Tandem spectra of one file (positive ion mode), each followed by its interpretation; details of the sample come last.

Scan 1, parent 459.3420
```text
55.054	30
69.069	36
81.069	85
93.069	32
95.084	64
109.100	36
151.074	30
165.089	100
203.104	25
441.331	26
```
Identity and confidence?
Ion formula probably C24H47N2O6+. This ion alone may not settle the call. RT = 475 s

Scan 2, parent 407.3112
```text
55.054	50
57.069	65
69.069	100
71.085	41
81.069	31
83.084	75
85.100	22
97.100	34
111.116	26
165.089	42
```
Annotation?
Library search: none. No formula scored well. Fragments with one fitting formula: 97.100 C7H13+, 71.085 C5H11+, 69.069 C5H9+, 57.069 C4H9+, 55.054 C4H7+. RT = 475 s

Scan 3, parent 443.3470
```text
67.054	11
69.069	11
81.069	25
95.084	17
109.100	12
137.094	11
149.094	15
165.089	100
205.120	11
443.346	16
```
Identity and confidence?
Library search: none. No formula scored well. Fragments with one fitting formula: 69.069 C5H9+, 67.054 C5H7+. RT = 475 s

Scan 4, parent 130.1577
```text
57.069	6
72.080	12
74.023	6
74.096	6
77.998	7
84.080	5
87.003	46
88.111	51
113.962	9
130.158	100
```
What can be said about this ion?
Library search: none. No formula scored well. Mass differences fit C3H6 to 88.111, C4H8 to 74.096. Fragments with one fitting formula: 74.096 C4H12N+, 72.080 C4H10N+, 57.069 C4H9+. RT = 475 s

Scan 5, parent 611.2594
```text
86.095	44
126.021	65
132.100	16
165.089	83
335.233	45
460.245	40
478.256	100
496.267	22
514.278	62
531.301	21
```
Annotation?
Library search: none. No formula scored well. Mass differences fit SO3 to 531.301. RT = 476 s

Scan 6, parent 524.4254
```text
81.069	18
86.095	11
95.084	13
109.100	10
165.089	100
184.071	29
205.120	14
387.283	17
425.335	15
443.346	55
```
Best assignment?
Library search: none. No formula scored well. RT = 476 s

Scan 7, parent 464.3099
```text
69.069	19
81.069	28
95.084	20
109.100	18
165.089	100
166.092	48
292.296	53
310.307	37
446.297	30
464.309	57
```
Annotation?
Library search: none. No formula scored well. Fragments with one fitting formula: 69.069 C5H9+. RT = 476 s

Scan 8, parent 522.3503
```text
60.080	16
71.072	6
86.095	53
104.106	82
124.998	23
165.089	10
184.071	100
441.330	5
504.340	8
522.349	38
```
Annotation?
Ion formula probably C24H54NNaO7P+. This ion alone may not settle the call. RT = 476 s.
Peaks:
  60.080 C3H10N+
  86.095 C5H12N+
  504.340 C24H52NNaO6P+ (H2O lost)
  522.349 C24H54NNaO7P+ (precursor)

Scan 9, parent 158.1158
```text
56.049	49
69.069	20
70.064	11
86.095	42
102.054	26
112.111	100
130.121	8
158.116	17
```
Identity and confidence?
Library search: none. No formula scored well. Mass differences fit CH2O2 to 112.111, C4H8 to 102.054. Fragments with one fitting formula: 70.064 C4H8N+, 69.069 C5H9+, 56.049 C3H6N+. RT = 477 s

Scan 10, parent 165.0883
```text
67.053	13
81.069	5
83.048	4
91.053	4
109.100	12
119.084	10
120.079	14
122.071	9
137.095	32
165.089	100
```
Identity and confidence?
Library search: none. No formula scored well. Fragments with one fitting formula: 91.053 C7H7+, 81.069 C6H9+, 67.053 C5H7+. RT = 477 s

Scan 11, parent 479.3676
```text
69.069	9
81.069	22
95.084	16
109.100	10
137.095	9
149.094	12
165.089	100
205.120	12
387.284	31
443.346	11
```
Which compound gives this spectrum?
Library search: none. No formula scored well. Mass differences fit 2 H2O to 443.346. Fragments with one fitting formula: 69.069 C5H9+. RT = 477 s

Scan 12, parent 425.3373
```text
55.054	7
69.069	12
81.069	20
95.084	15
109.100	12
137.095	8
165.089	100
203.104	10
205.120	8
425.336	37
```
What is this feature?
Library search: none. No formula scored well. Fragments with one fitting formula: 69.069 C5H9+, 55.054 C4H7+. RT = 477 s

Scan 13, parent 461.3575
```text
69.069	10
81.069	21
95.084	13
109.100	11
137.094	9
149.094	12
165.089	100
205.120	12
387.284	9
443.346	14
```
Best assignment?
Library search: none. No formula scored well. Mass differences fit H2O to 443.346. Fragments with one fitting formula: 69.069 C5H9+. RT = 478 s

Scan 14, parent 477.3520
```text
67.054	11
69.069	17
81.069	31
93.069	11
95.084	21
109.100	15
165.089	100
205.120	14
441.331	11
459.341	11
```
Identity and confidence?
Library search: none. No formula scored well. Mass differences fit H2O to 459.341, 2 H2O to 441.331. Fragments with one fitting formula: 69.069 C5H9+, 67.054 C5H7+. RT = 479 s

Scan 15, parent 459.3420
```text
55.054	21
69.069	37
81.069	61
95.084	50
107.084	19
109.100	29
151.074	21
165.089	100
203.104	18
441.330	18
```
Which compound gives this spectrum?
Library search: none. No formula scored well. Mass differences fit H2O to 441.330. Fragments with one fitting formula: 69.069 C5H9+, 55.054 C4H7+. RT = 479 s

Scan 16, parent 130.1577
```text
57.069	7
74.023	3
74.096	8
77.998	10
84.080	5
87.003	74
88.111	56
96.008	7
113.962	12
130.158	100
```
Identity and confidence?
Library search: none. No formula scored well. Mass differences fit C3H6 to 88.111, C4H8 to 74.096. Fragments with one fitting formula: 74.096 C4H12N+, 57.069 C4H9+. RT = 479 s

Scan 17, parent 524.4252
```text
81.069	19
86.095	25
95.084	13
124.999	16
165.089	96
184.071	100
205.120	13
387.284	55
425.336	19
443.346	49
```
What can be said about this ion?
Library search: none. No formula scored well. RT = 480 s

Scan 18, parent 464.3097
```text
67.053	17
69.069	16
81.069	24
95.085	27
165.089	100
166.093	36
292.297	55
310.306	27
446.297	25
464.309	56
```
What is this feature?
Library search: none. No formula scored well. Fragments with one fitting formula: 69.069 C5H9+, 67.053 C5H7+. RT = 480 s

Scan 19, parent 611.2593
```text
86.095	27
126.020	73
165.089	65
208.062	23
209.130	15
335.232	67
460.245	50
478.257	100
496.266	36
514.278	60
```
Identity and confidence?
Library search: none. No formula scored well. RT = 480 s

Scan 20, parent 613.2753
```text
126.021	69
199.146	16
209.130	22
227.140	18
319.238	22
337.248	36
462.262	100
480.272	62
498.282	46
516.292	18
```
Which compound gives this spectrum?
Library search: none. No formula scored well. RT = 480 s

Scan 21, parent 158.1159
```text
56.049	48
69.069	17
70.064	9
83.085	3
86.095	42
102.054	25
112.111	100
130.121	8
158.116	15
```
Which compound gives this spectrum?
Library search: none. No formula scored well. Mass differences fit CH2O2 to 112.111, C4H8 to 102.054. Fragments with one fitting formula: 70.064 C4H8N+, 69.069 C5H9+, 56.049 C3H6N+. RT = 480 s

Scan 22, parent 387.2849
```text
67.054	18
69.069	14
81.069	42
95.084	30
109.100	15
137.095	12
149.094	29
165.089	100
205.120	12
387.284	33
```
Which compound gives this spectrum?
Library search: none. No formula scored well. Fragments with one fitting formula: 81.069 C6H9+, 69.069 C5H9+, 67.054 C5H7+. RT = 481 s

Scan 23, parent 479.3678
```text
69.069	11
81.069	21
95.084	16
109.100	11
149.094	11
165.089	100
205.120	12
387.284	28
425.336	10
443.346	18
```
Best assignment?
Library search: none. No formula scored well. Mass differences fit 2 H2O to 443.346, 3 H2O to 425.336. Fragments with one fitting formula: 69.069 C5H9+. RT = 481 s

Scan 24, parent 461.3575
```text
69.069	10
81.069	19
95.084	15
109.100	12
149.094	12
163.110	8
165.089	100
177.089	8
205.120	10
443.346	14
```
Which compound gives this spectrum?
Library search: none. No formula scored well. Mass differences fit H2O to 443.346. Fragments with one fitting formula: 69.069 C5H9+. RT = 482 s

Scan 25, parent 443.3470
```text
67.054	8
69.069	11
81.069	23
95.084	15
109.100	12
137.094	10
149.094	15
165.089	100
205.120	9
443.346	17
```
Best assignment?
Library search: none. No formula scored well. Fragments with one fitting formula: 69.069 C5H9+, 67.054 C5H7+. RT = 482 s

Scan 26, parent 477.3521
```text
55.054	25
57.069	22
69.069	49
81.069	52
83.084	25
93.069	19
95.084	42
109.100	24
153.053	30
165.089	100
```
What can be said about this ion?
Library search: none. No formula scored well. Fragments with one fitting formula: 69.069 C5H9+, 57.069 C4H9+, 55.054 C4H7+. RT = 482 s

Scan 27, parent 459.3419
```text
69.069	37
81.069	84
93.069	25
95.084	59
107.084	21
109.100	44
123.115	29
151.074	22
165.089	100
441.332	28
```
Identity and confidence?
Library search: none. No formula scored well. Mass differences fit H2O to 441.332. Fragments with one fitting formula: 69.069 C5H9+. RT = 483 s

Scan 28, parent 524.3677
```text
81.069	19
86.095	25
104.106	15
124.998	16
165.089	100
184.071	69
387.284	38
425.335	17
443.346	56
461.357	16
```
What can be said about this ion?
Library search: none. No formula scored well. RT = 483 s

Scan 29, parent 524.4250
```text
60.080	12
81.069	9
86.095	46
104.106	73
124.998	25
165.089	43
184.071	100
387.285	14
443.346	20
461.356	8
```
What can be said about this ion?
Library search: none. No formula scored well. Fragments with one fitting formula: 60.080 C3H10N+. RT = 483 s

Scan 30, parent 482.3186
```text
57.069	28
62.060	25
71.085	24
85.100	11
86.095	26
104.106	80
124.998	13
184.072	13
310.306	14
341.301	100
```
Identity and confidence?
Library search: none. No formula scored well. Mass differences fit C2H8NO4P to 341.301. Fragments with one fitting formula: 71.085 C5H11+, 62.060 C2H8NO+, 57.069 C4H9+. RT = 484 s

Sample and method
Species: Mus musculus
Mass spectrometer: Q Exactive
Title: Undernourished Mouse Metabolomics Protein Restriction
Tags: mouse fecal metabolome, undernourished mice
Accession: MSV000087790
